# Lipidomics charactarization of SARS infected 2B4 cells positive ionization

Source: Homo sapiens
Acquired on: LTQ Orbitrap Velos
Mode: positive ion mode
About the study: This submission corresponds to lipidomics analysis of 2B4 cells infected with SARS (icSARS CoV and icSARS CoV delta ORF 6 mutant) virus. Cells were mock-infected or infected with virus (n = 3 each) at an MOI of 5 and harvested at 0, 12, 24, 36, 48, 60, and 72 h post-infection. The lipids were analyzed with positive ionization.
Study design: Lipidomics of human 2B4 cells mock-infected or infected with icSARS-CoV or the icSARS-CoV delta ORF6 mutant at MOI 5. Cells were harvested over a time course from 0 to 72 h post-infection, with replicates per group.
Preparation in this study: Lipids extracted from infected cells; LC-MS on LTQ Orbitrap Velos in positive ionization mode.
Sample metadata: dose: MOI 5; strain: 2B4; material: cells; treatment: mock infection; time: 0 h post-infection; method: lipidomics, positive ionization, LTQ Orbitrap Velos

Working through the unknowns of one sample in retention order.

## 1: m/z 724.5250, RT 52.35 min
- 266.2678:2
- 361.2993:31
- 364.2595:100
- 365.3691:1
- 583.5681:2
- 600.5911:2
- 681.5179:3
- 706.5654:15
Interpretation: The ion is C41H75NO7P+. A better scan would help confirm this. (p = 0.98).
Annotated peaks: 364.2595 C18H39NO4P+

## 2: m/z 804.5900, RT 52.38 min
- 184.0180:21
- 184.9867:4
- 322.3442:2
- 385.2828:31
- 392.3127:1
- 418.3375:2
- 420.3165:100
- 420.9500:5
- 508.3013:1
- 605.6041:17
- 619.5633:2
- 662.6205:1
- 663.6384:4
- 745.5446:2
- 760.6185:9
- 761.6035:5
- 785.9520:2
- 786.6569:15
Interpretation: The ion is C47H83NO7P+. A better scan would help confirm this.

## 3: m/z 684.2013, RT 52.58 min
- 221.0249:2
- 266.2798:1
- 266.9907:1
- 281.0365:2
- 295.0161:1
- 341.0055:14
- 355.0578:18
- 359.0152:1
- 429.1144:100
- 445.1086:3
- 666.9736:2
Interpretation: Reads as siloxane background ion. A better scan would help confirm this. (p = 0.93)

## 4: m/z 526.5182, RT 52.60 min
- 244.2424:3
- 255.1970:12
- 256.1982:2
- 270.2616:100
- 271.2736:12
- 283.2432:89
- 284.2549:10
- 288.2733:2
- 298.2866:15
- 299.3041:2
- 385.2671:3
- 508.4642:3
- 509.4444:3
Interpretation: The ion is C33H68NO3+. A better scan would help confirm this.

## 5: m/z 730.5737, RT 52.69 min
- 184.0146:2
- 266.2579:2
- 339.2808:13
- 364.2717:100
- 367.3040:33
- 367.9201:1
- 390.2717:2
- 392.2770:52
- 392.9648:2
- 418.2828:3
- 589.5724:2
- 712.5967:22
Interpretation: Tentative composition C41H81NO7P+. A better scan would help confirm this. (p = 0.83)

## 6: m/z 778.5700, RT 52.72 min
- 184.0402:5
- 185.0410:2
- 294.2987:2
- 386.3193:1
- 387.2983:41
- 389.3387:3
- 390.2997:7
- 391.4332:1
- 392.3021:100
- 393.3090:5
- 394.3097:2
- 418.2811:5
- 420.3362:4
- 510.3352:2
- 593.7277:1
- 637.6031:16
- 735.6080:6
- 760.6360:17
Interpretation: The ion is C45H81NO7P+.

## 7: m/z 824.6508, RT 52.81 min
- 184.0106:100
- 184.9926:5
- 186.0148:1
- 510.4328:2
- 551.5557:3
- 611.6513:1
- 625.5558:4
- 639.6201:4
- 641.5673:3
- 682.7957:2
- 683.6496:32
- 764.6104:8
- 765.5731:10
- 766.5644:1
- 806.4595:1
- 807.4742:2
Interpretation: Tentative composition C48H91NO7P+. A better scan would help confirm this. Some main peaks are unassigned, so the spectrum may be mixed.

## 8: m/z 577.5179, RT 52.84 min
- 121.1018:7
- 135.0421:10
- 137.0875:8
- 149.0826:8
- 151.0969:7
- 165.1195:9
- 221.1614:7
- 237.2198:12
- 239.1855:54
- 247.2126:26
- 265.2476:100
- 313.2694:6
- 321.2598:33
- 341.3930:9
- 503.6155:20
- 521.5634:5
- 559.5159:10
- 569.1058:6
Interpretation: Tentative composition C37H69O4+. Some main peaks are unassigned, so the spectrum may be mixed.

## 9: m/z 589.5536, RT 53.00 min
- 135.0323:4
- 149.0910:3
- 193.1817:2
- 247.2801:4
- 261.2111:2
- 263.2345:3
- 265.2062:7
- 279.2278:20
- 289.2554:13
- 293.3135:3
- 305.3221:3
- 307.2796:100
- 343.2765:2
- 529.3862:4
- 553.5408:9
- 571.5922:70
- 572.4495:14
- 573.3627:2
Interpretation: The ion is C39H73O3+. A better scan would help confirm this. Some main peaks are unassigned, so the spectrum may be mixed.

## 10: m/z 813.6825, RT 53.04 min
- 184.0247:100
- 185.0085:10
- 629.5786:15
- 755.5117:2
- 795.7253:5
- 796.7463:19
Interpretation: Tentative composition C47H94N2O6P+. A better scan would help confirm this.

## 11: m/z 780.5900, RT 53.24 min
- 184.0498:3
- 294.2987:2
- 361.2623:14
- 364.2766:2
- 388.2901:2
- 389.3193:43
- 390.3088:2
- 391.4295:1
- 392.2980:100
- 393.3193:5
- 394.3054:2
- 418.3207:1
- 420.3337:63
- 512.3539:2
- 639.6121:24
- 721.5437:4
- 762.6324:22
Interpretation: Tentative composition C45H83NO7P+. A better scan would help confirm this.

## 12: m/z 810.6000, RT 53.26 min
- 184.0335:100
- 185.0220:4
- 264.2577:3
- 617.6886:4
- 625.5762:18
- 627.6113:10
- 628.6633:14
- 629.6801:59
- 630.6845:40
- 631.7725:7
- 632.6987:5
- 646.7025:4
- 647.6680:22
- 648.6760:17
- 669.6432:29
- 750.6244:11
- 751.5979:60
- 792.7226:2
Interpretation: Tentative composition C46H85NO8P+.

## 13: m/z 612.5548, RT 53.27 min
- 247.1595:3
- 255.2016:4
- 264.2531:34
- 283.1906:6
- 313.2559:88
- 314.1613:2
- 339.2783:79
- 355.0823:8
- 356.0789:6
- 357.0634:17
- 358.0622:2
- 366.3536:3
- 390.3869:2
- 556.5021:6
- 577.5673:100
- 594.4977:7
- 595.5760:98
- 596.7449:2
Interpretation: The ion is C37H74NO5+. A better scan would help confirm this. Some main peaks are unassigned, so the spectrum may be mixed.

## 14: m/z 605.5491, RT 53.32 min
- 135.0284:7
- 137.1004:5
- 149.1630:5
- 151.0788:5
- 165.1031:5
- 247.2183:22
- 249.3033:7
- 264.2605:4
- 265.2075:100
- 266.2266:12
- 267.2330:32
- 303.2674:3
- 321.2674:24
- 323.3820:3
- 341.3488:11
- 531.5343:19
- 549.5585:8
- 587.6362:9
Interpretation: The ion is C39H73O4+. A better scan would help confirm this.

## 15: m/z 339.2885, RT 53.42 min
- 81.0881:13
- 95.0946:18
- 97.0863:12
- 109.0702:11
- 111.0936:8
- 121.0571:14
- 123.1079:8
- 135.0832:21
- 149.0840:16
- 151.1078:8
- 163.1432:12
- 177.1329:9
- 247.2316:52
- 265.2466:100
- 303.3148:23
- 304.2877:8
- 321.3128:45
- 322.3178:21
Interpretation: Tentative composition C21H39O3+. Some main peaks are unassigned, so the spectrum may be mixed.

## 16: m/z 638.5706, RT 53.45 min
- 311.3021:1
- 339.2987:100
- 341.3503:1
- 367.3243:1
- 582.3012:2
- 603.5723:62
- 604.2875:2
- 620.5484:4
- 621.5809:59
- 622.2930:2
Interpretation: Tentative composition C39H76NO5+. Some main peaks are unassigned, so the spectrum may be mixed.

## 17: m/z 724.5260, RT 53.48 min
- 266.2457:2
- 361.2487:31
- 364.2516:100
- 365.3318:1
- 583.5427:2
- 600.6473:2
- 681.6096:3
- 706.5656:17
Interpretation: The ion is C41H75NO7P+. Class: Glycerophospholipids. A better scan would help confirm this. (p = 0.98).
Annotated peaks: 361.2487 C19H38O4P+

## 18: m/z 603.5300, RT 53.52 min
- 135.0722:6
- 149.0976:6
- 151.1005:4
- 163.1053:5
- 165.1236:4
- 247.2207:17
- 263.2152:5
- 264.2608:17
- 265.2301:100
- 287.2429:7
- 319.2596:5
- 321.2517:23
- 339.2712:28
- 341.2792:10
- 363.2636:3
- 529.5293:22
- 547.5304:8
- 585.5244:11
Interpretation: Tentative composition C39H71O4+. A better scan would help confirm this. Some main peaks are unassigned, so the spectrum may be mixed.

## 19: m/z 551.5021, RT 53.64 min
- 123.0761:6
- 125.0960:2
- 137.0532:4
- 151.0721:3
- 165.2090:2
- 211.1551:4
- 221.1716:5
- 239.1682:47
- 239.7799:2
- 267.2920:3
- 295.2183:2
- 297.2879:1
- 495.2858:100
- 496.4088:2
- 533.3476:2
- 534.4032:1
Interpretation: The ion is C35H67O4+. A better scan would help confirm this. Some main peaks are unassigned, so the spectrum may be mixed.

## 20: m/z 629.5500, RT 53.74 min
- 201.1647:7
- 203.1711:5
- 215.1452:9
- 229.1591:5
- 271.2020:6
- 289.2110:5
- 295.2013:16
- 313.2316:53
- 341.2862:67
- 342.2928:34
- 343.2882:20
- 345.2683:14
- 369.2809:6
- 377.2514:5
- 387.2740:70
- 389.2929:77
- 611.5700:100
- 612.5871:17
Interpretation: The ion is C41H73O4+. A better scan would help confirm this. Some main peaks are unassigned, so the spectrum may be mixed.

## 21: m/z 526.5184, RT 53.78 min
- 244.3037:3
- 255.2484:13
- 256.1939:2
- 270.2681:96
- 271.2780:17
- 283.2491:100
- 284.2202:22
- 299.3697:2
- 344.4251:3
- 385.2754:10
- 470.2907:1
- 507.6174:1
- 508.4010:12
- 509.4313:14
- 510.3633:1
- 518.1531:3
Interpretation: Tentative composition C33H68NO3+.

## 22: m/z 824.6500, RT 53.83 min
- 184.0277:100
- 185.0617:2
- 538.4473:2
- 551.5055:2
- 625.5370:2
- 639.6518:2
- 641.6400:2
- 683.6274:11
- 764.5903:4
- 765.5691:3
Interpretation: Tentative composition C48H91NO7P+. A better scan would help confirm this. (p = 0.76).
Annotated peaks: 184.0277 C8H9O3P+•

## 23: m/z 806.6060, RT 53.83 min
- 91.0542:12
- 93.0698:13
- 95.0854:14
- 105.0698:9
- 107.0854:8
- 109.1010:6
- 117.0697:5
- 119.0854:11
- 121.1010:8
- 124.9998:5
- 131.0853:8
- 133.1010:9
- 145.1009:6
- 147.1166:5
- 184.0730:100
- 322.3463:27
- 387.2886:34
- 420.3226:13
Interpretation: Tentative composition C47H85NO7P+. (p = 0.69).
Annotated peaks: 91.0542 C7H7+; 93.0698 C7H9+; 95.0854 C7H11+; 105.0698 C8H9+; 107.0854 C8H11+; 109.1010 C8H13+; 117.0697 C9H9+; 119.0854 C9H11+; 121.1010 C9H13+; 124.9998 C2H6O4P+; 131.0853 C10H11+; 133.1010 C10H13+; 145.1009 C11H13+; 147.1166 C11H15+; 184.0730 C5H15NO4P+; 322.3463 C22H44N+; 387.2886 C25H39O3+; 420.3226 C22H47NO4P+

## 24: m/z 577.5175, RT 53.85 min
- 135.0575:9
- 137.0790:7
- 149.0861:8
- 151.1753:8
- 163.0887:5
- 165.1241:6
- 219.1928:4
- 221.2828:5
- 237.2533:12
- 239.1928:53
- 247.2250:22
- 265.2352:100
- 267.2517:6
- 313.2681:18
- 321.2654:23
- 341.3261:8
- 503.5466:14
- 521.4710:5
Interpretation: Tentative composition C37H69O4+. A better scan would help confirm this. Some main peaks are unassigned, so the spectrum may be mixed.

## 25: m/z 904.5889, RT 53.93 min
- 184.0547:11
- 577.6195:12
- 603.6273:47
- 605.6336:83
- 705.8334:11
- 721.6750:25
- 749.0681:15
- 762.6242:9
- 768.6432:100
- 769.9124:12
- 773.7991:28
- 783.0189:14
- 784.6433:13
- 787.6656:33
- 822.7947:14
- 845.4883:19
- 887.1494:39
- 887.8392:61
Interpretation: Tentative composition C47H87NO13P+. Some main peaks are unassigned, so the spectrum may be mixed.
